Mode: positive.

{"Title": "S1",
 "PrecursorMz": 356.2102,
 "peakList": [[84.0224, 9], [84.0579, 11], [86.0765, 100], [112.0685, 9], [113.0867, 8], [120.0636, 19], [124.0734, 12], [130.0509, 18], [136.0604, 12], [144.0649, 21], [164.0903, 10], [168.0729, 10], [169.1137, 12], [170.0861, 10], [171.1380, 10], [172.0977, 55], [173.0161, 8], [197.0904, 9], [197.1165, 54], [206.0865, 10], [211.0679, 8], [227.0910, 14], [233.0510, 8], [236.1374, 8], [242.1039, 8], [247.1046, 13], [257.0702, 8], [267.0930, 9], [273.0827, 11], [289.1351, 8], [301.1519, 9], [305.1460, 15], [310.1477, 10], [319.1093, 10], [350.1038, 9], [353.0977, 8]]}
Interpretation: Fragments with one fitting formula: 144.0649 C6H10NO3+. Elutes at 180 s.

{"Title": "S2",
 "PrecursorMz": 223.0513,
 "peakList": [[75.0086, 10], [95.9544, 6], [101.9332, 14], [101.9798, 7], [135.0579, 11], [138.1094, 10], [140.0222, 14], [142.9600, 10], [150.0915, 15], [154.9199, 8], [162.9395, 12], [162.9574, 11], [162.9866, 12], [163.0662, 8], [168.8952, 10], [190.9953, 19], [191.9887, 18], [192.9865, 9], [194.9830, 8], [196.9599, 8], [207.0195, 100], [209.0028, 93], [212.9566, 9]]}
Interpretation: Unassigned. Elutes at 260 s.

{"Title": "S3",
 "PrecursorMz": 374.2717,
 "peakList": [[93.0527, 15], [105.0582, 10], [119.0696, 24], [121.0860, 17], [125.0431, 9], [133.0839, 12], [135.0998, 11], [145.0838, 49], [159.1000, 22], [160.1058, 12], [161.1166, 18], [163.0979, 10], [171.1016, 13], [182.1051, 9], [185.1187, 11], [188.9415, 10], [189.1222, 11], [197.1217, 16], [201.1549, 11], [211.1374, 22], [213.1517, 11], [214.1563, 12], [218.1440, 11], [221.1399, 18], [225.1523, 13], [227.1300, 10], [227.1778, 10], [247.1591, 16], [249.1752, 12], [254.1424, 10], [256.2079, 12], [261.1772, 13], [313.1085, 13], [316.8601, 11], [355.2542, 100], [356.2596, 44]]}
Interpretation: Fragments with one fitting formula: 121.0860 C5H13O3+, 119.0696 C5H11O3+. Elutes at 329 s.

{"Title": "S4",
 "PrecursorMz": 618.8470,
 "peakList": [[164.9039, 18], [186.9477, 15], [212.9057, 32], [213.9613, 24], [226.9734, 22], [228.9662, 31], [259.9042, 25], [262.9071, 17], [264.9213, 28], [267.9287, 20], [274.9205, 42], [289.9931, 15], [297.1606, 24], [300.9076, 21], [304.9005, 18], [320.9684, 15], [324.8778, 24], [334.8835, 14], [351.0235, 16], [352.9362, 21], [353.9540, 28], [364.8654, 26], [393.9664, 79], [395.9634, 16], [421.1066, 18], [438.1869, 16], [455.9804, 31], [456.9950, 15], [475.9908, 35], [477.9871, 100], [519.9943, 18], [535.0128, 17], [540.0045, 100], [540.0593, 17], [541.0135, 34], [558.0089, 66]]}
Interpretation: Likely inorganic or metal-containing ion. Confidence 0.65. Elutes at 329 s.

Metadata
Mass spectrometer: maXis
Study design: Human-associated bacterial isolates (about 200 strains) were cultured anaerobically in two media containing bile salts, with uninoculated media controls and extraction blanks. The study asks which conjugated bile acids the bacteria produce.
Run details: strain: Prevotella melaninogenica D18; run type: medium control; method: polar C18 reverse phase, positive ESI, maXis Q-ToF; time: 72 h anaerobic incubation; extract: methanol; medium: reinforced clostridial medium with bile salts
Title: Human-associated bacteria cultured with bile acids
